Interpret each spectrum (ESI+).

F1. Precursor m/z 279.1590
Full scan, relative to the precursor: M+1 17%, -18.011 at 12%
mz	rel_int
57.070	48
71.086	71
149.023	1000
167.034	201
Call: Tentatively MEHP, CCCCC(CC)COC(=O)c1ccccc1C(=O)O or a related isomer (C16H22O4, [M+H]+). Likely class: Benzene and substituted derivatives. Retention 6.0 min. Energy setting: 23.
Ranked candidates for C16H22O4 [M+H]+: 0.33 MEHP, CCCCC(CC)COC(=O)c1ccccc1C(=O)O; 0.04 Octyl hydrogen phthalate, CCCCCCCCOC(=O)c1ccccc1C(=O)O; 0.63 something else
Peaks: 57.070 C4H9+; 71.086 C5H11+; 149.023 C8H5O3+ (loss of C8H18O); 167.034 C8H7O4+ (loss of C8H16)

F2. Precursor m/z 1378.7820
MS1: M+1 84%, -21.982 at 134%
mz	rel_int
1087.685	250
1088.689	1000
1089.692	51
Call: Ion C65H117N3NaO26+, likely [M+Na]+ of C65H117N3O26; structure open. This scan alone may not settle the call. Retention 6.0 min. Energy setting: 23.
Ranked candidates for C65H117N3O26 [M+Na]+: 0.33 GM2 d18:1/16:0, CCCCCCCCCCCCCC=CC(O)C(COC1OC(CO)C(OC2OC(CO)C(OC3OC(CO)C(O)C(O)C3NC(C)=O)C(OC3(C(=O)O)CC(O)C(NC(C)=O)C(C(O)C(O)CO)O3)C2O)C(O)C1O)NC(=O)CCCCCCCCCCCCCCC; 0.11 GM2 d20:0/14:1, CCCCC=CCCCCCCCC(=O)NC(COC1OC(CO)C(OC2OC(CO)C(OC3OC(CO)C(O)C(O)C3NC(C)=O)C(OC3(C(=O)O)CC(O)C(NC(C)=O)C(C(O)C(O)CO)O3)C2O)C(O)C1O)C(O)CCCCCCCCCCCCCCCCC; 0.04 CCCCCCCCCCCCCC=CC(O)C(COC1OC(CO)C(OC2OC(CO)C(OC3OC(COC4(C(=O)O)CC(O)C(NC(C)=O)C(C(O)C(O)CO)O4)C(O)C(O)C3NC(C)=O)C(O)C2O)C(O)C1O)NC(=O)CCCCCCCCCCCCCCC; 0.52 something else

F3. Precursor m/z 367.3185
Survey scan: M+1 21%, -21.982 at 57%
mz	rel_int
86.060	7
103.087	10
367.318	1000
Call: Best ion formula, uncertain: C21H44NaO3+. Another ion of the same compound would help confirm this. Retention 6.0 min. Energy setting: 23.

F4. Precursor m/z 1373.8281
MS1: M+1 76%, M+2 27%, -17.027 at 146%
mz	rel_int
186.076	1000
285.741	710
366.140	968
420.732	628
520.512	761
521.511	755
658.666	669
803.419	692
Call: Best ion formula, uncertain: C65H121N4O26+. This scan alone may not settle the call. Some main peaks are unassigned, so the spectrum may be mixed. Retention 6.0 min. Energy setting: 23.

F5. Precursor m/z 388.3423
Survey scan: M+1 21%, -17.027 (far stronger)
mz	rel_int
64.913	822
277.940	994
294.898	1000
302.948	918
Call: Best ion formula, uncertain: C22H46NO4+. Some main peaks are unassigned, so the spectrum may be mixed. Retention 6.0 min. Energy setting: 23.

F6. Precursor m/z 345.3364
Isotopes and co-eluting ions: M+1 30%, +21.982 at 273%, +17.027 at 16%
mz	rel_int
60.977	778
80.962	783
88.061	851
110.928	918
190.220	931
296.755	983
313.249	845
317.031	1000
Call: Best ion formula, uncertain: C21H45O3+. Some main peaks are unassigned, so the spectrum may be mixed. Retention 6.0 min. Energy setting: 23.

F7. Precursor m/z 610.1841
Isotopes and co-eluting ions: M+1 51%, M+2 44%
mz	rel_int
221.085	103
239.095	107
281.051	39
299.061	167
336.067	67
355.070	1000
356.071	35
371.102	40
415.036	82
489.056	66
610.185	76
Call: Likely siloxane background ion. Retention 6.0 min. Energy setting: 23.

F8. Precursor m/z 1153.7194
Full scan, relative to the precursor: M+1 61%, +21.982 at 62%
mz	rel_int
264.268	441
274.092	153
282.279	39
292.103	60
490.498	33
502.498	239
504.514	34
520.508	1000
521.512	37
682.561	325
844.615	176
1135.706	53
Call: The ion is C57H105N2O21+. Likely class: Sphingolipids. Retention 6.0 min. Energy setting: 23.
Peaks: 264.268 C18H34N+; 274.092 C11H16NO7+; 292.103 C11H18NO8+; 502.498 C34H64NO+; 682.561 C40H76NO7+; 844.615 C46H86NO12+

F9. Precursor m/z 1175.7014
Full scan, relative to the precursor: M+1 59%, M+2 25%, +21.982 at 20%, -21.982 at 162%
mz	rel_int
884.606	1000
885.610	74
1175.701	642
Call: Tentatively CCCCCCCCCCC=CC(O)C(COC1OC(CO)C(OC2OC(CO)C(O)C(OC3(C(=O)O)CC(O)C(NC(C)=O)C(C(O)C(O)CO)O3)C2O)C(O)C1O)NC(=O)CCCCCCCCCCCCCCCCCC or a related isomer (C57H104N2O21, [M+Na]+). Likely class: Sphingolipids. Retention 6.0 min. Energy setting: 23.
Ranked candidates for C57H104N2O21 [M+Na]+: 0.30 GM3 d18:1/16:0, CCCCCCCCCCCCCC=CC(O)C(COC1OC(CO)C(OC2OC(CO)C(O)C(OC3(C(=O)O)CC(O)C(NC(C)=O)C(C(O)C(O)CO)O3)C2O)C(O)C1O)NC(=O)CCCCCCCCCCCCCCC; 0.06 CCCCCCCCCCCC=CC(O)C(COC1OC(CO)C(OC2OC(CO)C(O)C(OC3(C(=O)O)CC(O)C(NC(C)=O)C(C(O)C(O)CO)O3)C2O)C(O)C1O)NC(=O)CCCCCCCCCCCCCCCCC; 0.06 GM3 d20:1/14:0, CCCCCCCCCCCCCCCC=CC(O)C(COC1OC(CO)C(OC2OC(CO)C(O)C(OC3(C(=O)O)CC(O)C(NC(C)=O)C(C(O)C(O)CO)O3)C2O)C(O)C1O)NC(=O)CCCCCCCCCCCCC; 0.04 CCCCCCCCCCC=CC(O)C(COC1OC(CO)C(OC2OC(CO)C(O)C(OC3(C(=O)O)CC(O)C(NC(C)=O)C(C(O)C(O)CO)O3)C2O)C(O)C1O)NC(=O)CCCCCCCCCCCCCCCCCC; 0.03 CCCCCCCCCCCCC=CC(O)C(COC1OC(CO)C(OC2OC(CO)C(O)C(OC3(C(=O)O)CC(O)C(NC(C)=O)C(C(O)C(O)CO)O3)C2O)C(O)C1O)NC(=O)CCCCCCCCCCCCCCCC; 0.51 something else

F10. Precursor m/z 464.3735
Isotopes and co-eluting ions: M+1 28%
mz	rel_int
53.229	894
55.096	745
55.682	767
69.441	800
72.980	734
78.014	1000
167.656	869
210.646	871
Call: Best ion formula, uncertain: C28H50NO4+. This scan alone may not settle the call. Some main peaks are unassigned, so the spectrum may be mixed. Retention 6.0 min. Energy setting: 23.

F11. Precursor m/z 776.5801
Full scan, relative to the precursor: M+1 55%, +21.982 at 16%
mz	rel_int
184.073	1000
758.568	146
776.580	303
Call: Tentatively the lipid PC 34:1;O (C42H82NO9P, [M+H]+). This scan alone may not settle the call. Retention 6.0 min. Energy setting: 23.
Peaks: 184.073 C5H15NO4P+; 758.568 C42H81NO8P+ (loss of H2O); 776.580 precursor

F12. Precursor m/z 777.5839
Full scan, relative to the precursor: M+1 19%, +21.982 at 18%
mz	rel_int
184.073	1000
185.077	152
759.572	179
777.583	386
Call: Tentatively the lipid PC 34:1;O (C42H82NO9P, [M+H]+). What was isolated is the M+1 isotope of that ion. Retention 6.0 min. Energy setting: 23.

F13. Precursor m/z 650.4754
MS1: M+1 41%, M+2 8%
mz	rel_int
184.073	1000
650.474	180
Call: Ion C34H69NO8P+, likely [M+H]+ of C34H68NO8P; structure open. Likely class: Glycerophospholipids. This scan alone may not settle the call. Retention 6.0 min. Energy setting: 23.
Peaks: 184.073 C5H15NO4P+; 650.474 precursor

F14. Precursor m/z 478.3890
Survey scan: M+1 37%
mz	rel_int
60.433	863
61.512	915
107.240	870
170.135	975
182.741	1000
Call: Best ion formula, uncertain: C29H52NO4+. This scan alone may not settle the call. Some main peaks are unassigned, so the spectrum may be mixed. Retention 6.0 min. Energy setting: 23.

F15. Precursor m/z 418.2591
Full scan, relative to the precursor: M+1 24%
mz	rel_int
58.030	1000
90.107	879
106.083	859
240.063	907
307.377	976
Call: Best ion formula, uncertain: C24H36NO5+. Some main peaks are unassigned, so the spectrum may be mixed. Retention 6.0 min. Energy setting: 23.

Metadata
Source: Homo sapiens
Instrument: Thermo Orbitrap Exploris 240
Preparation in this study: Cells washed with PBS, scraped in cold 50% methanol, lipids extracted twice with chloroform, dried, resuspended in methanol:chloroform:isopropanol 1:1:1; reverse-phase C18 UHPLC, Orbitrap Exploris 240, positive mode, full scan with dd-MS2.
Time: 24 hours post infection
Strain: HFF-hTERT fibroblasts
Material: cultured fibroblast cells
Treatment: HCMV infection (TB40/E-GFP)
Study: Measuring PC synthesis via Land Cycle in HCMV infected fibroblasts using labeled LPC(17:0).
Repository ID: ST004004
